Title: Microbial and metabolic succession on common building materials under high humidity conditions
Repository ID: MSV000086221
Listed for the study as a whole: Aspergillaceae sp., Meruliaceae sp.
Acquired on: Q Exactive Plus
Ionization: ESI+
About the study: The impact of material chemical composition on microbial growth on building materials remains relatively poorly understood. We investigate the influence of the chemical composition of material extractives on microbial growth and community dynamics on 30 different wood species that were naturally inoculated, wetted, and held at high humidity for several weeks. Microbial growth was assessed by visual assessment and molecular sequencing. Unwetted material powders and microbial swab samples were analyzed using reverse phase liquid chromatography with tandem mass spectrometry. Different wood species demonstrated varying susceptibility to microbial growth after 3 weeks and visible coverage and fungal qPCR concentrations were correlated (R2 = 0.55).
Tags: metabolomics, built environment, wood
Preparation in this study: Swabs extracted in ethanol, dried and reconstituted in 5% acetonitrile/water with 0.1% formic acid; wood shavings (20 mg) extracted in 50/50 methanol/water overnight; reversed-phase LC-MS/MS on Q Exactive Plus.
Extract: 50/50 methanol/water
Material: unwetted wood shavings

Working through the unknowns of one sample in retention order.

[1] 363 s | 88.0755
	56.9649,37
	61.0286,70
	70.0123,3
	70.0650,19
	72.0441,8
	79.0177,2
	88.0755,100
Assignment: Ion C4H10NO+, likely [M+H]+ of C4H9NO; structure open.

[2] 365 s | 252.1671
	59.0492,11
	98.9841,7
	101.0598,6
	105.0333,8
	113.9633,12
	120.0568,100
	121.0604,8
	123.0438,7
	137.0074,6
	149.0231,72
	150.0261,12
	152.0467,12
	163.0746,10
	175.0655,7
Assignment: Fragments with one fitting formula: 101.0598 C5H9O2+, 59.0492 C3H7O+. No formula scored well. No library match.

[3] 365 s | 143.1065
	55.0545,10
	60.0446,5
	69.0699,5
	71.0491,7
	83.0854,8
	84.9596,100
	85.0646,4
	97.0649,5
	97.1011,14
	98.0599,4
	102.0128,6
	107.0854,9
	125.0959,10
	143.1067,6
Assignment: Ion C8H15O2+, likely [M+H]+ of C8H14O2; structure open. Much of the strong signal is not assigned to this ion.

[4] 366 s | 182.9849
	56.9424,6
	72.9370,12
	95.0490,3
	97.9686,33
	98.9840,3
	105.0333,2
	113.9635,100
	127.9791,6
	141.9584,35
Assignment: Likely inorganic or metal-containing ion. Confidence 0.80.

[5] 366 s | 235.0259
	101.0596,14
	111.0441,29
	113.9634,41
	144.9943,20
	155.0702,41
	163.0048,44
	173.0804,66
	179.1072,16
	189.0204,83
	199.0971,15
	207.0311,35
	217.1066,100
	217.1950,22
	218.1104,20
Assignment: Neutral losses: CO to 207.0311, CH2O2 to 189.0204, SO3 to 155.0702. Fragments with one fitting formula: 155.0702 C8H11O3+, 111.0441 C6H7O2+, 101.0596 C5H9O2+. No formula scored well. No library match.

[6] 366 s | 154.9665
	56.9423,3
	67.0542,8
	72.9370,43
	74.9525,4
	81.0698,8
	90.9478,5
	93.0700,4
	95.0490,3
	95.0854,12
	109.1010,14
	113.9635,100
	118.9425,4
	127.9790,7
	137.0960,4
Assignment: Likely inorganic or metal-containing ion. Confidence 0.80.

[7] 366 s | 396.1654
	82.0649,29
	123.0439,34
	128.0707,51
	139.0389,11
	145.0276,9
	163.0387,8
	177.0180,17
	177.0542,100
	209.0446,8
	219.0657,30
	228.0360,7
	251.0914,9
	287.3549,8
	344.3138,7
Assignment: Tentative composition C19H26NO8+. Confidence 0.64.
Peak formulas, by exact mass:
  123.0439 C7H7O2+
  139.0389 C7H7O3+
  145.0276 C9H5O2+
  163.0387 C9H7O3+
  177.0180 C9H5O4+
  177.0542 C10H9O3+
  209.0446 C10H9O5+
  219.0657 C12H11O4+
  251.0914 C13H15O5+

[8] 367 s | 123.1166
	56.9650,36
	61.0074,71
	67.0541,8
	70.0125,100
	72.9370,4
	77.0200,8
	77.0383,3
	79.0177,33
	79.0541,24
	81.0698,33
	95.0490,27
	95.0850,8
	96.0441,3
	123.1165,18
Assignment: Tentative composition C9H15+. Possibly formed in the source.

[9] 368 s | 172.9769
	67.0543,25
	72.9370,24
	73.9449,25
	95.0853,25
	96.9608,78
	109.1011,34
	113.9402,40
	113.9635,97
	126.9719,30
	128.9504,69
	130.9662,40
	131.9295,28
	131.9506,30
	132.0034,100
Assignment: Likely inorganic or metal-containing ion. Confidence 0.80.

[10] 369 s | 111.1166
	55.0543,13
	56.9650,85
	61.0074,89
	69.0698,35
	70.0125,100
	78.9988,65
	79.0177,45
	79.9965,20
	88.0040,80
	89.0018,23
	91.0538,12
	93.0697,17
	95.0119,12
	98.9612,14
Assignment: Tentative composition C8H15+. Possibly formed in the source. Much of the strong signal is not assigned to this ion.

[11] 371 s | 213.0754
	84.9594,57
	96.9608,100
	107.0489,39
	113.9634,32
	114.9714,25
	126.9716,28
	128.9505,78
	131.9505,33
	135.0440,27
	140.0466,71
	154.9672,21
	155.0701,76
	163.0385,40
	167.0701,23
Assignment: Ion C10H13O5+, likely [M+H]+ of C10H12O5; structure open. Much of the strong signal is not assigned to this ion.

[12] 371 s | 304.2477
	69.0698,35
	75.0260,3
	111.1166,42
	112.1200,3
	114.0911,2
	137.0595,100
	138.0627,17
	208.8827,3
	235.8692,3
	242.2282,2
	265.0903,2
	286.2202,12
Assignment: Likely 2,2,4-Trimethyl-1,3-pentadienol diisobutyrate, CC(C)C(=O)OCC(C)(C)C(OC(=O)C(C)C)C(C)C (C16H30O4, [M+NH4]+). Confidence 0.86.
Structure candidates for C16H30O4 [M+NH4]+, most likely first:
  2,2,4-Trimethyl-1,3-pentadienol diisobutyrate, CC(C)C(=O)OCC(C)(C)C(OC(=O)C(C)C)C(C)C: 86%
  not listed: 14%
Peak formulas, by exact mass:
  69.0698 C5H9+
  111.1166 C8H15+
  137.0595 C8H9O2+

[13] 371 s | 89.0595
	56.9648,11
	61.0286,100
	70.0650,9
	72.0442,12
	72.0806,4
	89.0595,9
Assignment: Likely Ethyl acetate, CCOC(C)=O (C4H8O2, [M+H]+). Confidence 0.72.
Structure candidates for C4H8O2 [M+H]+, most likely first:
  Ethyl acetate, CCOC(C)=O: 72%
  not listed: 28%
Peak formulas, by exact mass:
  61.0286 C2H5O2+ (loss of C2H4)
  89.0595 C4H9O2+ precursor

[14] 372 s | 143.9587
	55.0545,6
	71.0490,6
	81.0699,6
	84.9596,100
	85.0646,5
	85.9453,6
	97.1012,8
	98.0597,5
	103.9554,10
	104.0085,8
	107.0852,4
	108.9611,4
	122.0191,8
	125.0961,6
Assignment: No formula scored well. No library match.

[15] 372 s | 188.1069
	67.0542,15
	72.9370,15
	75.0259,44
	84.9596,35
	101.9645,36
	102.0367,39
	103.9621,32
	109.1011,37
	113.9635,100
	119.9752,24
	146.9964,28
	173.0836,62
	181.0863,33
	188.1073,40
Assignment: Fragments with one fitting formula: 109.1011 C8H13+, 67.0542 C5H7+. No formula scored well. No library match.

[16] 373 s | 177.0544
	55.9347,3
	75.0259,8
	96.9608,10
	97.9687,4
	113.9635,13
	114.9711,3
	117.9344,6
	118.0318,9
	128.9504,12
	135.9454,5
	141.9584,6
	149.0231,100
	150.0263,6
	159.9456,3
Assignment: Likely Monoethyl phthalate, CCOC(=O)c1ccccc1C(=O)O or a close isomer (C10H10O4, [M+H-H2O]+). Confidence 0.77.
Structure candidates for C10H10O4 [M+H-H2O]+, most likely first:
  Monoethyl phthalate, CCOC(=O)c1ccccc1C(=O)O: 26%
  not listed: 74%
Peak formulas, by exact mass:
  149.0231 C8H5O3+ (loss of C2H4)

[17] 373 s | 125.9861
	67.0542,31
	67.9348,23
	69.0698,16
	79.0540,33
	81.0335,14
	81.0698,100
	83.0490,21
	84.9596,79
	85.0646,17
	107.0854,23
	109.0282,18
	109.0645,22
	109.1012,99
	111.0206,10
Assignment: No formula scored well. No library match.

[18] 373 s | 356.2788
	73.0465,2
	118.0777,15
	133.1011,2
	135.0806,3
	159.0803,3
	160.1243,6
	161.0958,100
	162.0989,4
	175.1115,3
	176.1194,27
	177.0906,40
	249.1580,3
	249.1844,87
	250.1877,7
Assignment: [M+NH4]+ of C20H34O4; best candidate, uncertain: 1,4-bis(2-tert-butylperoxypropan-2-yl)benzene, CC(C)(C)OOC(C)(C)c1ccc(C(C)(C)OOC(C)(C)C)cc1. Confidence 0.57.
Structure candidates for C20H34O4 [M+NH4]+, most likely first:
  1,4-bis(2-tert-butylperoxypropan-2-yl)benzene, CC(C)(C)OOC(C)(C)c1ccc(C(C)(C)OOC(C)(C)C)cc1: 57%
  not listed: 43%
Peak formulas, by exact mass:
  118.0777 C9H10+•
  161.0958 C11H13O+
  176.1194 C12H16O+•
  177.0906 C11H13O2+

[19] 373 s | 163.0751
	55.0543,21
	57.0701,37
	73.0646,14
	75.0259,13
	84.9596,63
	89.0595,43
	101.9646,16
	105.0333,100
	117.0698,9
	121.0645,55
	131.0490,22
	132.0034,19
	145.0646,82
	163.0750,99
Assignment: Ion C10H11O2+, likely [M+H]+ of C10H10O2; structure open. Confidence 0.79.
Structure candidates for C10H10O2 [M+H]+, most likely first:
  Benzoylacetone, CC(=O)CC(=O)c1ccccc1: 34%
  not listed: 66%
Peak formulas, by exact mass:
  55.0543 C4H7+
  105.0333 C7H5O+ (loss of C3H6O)
  117.0698 C9H9+ (loss of CH2O2)
  121.0645 C8H9O+ (loss of C2H2O)
  131.0490 C9H7O+ (loss of CH4O)
  145.0646 C10H9O+ (loss of H2O)
  163.0750 C10H11O2+ precursor

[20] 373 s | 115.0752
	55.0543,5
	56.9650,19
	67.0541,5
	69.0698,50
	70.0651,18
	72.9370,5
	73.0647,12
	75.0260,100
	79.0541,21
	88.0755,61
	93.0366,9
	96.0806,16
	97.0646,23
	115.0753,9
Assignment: Neutral losses: H2O to 97.0646, 2 H2O to 79.0541, C2H2O to 73.0647, CH2O2 to 69.0698. Fragments with one fitting formula: 97.0646 C6H9O+, 73.0647 C4H9O+, 70.0651 C4H8N+, 69.0698 C5H9+, 67.0541 C5H7+, 55.0543 C4H7+. Possible markers: 70.0651 (proline immonium). No formula scored well. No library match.

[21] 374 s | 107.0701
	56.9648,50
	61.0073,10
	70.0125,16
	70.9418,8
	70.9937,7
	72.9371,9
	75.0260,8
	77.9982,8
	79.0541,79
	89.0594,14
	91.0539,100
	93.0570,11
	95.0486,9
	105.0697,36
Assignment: Ion formula C4H11O3+; adduct and structure open. Much of the strong signal is not assigned to this ion.

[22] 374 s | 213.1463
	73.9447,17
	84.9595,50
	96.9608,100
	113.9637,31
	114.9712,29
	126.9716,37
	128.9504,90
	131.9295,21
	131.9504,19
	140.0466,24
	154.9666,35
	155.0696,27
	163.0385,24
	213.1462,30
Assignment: Tentative composition C10H22NaO3+. This ion alone may not settle the call. Much of the strong signal is not assigned to this ion.

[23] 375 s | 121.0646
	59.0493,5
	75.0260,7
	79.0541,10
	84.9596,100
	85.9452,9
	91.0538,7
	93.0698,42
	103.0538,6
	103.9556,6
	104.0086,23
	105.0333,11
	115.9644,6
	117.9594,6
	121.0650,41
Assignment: Ion formula C8H9O+; adduct and structure open. This scan alone may not settle the call. Much of the strong signal is not assigned to this ion.

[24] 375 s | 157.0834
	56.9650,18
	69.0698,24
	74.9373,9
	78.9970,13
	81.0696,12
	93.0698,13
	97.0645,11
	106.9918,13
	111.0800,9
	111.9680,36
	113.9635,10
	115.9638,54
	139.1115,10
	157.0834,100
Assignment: Tentative composition C6H14NaO3+. This ion alone may not settle the call. Much of the strong signal is not assigned to this ion.

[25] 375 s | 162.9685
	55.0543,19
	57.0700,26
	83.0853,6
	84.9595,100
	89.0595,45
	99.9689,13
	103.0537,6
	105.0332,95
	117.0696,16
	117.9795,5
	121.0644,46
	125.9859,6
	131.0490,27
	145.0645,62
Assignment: No formula scored well. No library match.

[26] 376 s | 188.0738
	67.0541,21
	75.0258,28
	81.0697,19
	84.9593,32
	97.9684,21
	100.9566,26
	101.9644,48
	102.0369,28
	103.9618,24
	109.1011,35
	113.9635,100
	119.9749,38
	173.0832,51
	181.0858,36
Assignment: Fragments with one fitting formula: 109.1011 C8H13+, 81.0697 C6H9+, 67.0541 C5H7+. No formula scored well. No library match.

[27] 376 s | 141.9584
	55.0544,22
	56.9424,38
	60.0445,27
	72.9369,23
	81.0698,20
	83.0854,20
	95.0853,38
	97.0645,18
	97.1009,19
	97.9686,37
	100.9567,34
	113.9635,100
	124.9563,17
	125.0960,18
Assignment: Probably not a sample metabolite as such: iron adduct ion, FeC3H4NO2+. Confidence 0.97.

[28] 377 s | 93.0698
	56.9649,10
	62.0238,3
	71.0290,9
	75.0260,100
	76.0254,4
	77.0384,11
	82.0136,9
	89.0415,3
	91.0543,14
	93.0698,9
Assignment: Ion formula C7H9+; adduct and structure open. Much of the strong signal is not assigned to this ion.

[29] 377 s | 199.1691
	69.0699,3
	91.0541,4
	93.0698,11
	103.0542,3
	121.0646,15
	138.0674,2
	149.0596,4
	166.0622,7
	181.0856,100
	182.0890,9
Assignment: Tentative composition C12H23O2+. This scan alone may not settle the call. Much of the strong signal is not assigned to this ion.
